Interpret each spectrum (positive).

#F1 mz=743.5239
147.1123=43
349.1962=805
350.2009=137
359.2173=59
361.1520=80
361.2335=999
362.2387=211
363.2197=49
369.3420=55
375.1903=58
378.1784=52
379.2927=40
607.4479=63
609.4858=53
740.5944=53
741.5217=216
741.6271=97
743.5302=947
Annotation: No confident formula. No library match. Retention 587 s.

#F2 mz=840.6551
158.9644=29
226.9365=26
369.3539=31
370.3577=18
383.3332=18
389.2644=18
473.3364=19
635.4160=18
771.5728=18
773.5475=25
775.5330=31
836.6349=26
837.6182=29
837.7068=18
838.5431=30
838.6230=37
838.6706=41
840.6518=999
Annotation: Ion formula probably C48H90NO10+. This scan alone may not settle the call. Retention 587 s.

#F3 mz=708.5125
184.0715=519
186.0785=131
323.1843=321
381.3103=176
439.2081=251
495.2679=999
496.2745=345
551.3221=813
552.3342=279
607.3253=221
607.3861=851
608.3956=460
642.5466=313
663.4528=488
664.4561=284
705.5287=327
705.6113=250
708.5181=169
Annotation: Mass differences fit C2H7N to 663.4528. Ranked ion formulas (unconfirmed): C37H75NO9P+ (74% of fragment height). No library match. Retention 590 s.

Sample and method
Source given for the study: animalia
Mass spectrometer: maXis
Preparation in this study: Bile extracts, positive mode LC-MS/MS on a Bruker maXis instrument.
Sample metadata: material: intestine; method: positive mode LC-MS/MS, maXis
Dataset: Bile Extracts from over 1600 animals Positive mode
